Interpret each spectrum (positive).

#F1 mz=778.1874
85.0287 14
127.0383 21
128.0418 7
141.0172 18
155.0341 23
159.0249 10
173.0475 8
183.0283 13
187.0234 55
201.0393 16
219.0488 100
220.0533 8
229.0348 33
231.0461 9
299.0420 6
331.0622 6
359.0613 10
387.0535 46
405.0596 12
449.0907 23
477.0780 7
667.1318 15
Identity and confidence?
Fragments with one fitting formula: 155.0341 C7H7O4+, 85.0287 C4H5O2+. Formula: undetermined. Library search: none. Eluted at 0.5 min.

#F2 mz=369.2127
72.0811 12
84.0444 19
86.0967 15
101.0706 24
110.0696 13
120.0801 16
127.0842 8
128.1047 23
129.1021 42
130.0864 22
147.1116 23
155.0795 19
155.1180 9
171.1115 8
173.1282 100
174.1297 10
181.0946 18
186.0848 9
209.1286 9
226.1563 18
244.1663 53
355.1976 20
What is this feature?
Ion formula probably C17H29N4O5+. Another ion of the same compound would help confirm this. Confidence 0.59. Eluted at 2.6 min.
Peak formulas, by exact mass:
  355.1976 C16H27N4O5+ loss of CH2
  209.1286 C11H17N2O2+
  173.1282 C8H17N2O2+
  171.1115 C8H15N2O2+
  155.1180 C8H15N2O+
  147.1116 C6H15N2O2+
  130.0864 C6H12NO2+
  129.1021 C6H13N2O+
  120.0801 C8H10N+
  101.0706 C4H9N2O+
  86.0967 C5H12N+
  84.0444 C4H6NO+
  72.0811 C4H10N+

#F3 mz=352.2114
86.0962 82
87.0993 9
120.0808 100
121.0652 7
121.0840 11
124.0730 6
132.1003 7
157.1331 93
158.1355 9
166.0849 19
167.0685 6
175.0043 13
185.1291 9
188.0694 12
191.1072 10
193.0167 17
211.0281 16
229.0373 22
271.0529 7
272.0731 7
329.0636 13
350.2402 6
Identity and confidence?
Ion formula probably C19H30NO5+. Confidence 0.87. Eluted at 3.5 min.
Peak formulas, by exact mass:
  188.0694 C11H10NO2+
  166.0849 C9H12NO2+
  121.0652 C8H9O+
  120.0808 C8H10N+
  86.0962 C5H12N+

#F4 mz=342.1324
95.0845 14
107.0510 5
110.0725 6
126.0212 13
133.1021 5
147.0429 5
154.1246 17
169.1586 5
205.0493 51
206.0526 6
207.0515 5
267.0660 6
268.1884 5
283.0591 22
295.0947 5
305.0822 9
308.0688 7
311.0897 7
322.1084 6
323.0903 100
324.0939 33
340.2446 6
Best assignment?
Ion formula probably C19H20NO5+. Some main peaks are unassigned, so the spectrum may be mixed. Eluted at 3.7 min.

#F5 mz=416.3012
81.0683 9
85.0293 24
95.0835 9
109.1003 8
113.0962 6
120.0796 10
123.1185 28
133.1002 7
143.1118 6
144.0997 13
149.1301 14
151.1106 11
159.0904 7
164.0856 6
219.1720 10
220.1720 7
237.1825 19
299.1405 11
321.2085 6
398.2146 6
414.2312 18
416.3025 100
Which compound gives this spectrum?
Fragments with one fitting formula: 159.0904 C10H11N2+, 133.1002 C10H13+, 113.0962 C7H13O+, 109.1003 C8H13+. Possible markers: 159.0904 (tryptophan immonium). Formula: undetermined. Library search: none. Eluted at 4.0 min.

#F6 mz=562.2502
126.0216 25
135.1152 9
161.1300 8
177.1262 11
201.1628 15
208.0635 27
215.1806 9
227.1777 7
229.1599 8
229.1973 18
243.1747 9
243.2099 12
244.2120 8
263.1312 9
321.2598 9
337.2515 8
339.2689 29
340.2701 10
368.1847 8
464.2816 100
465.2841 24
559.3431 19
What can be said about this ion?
Ion C26H44NO8S2+, likely [M+H-H2O]+ of C26H45NO9S2; structure open. Class: Steroids and steroid derivatives. Confidence 0.88. Eluted at 4.1 min.
Peak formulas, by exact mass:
  464.2816 C26H42NO4S+ loss of H2O4S
  337.2515 C24H33O+
  321.2598 C21H37S+
  263.1312 C12H23O4S+
  243.2099 C18H27+
  243.1747 C17H23O+
  229.1973 C14H29S+
  227.1777 C17H23+
  208.0635 C7H14NO4S+
  201.1628 C15H21+
  177.1262 C12H17O+
  126.0216 C2H8NO3S+
Structure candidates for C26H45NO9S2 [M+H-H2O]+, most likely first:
  0.30 Taurochenodeoxycholic acid 3-sulfate, CC(CCC(=O)NCCS(=O)(=O)O)C1CCC2C3C(O)CC4CC(OS(=O)(=O)O)CCC4(C)C3CCC12C
  0.04 Taurochenodeoxycholic acid 7-sulfate, CC(CCC(=O)NCCS(=O)(=O)O)C1CCC2C3C(OS(=O)(=O)O)CC4CC(O)CCC4(C)C3CCC12C
  0.66 other

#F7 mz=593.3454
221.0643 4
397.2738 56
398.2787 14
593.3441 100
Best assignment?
Ion C34H50NaO7+, likely [M+Na]+ of C34H50O7; structure open. A better scan would help confirm this. Confidence 0.88. Eluted at 7.3 min.
Peak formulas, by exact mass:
  593.3441 precursor
  397.2738 C26H37O3+
  221.0643 C8H13O7+

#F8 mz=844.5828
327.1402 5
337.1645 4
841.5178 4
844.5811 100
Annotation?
Ion formula probably C47H84NNaO8P+. Eluted at 10.0 min.

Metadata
Sample origin: Acinonyx jubatus
MS platform: maXis
Health: healthy
Time: DAY 25
Material: feces
Method: C18 positive ESI maXis
Dataset: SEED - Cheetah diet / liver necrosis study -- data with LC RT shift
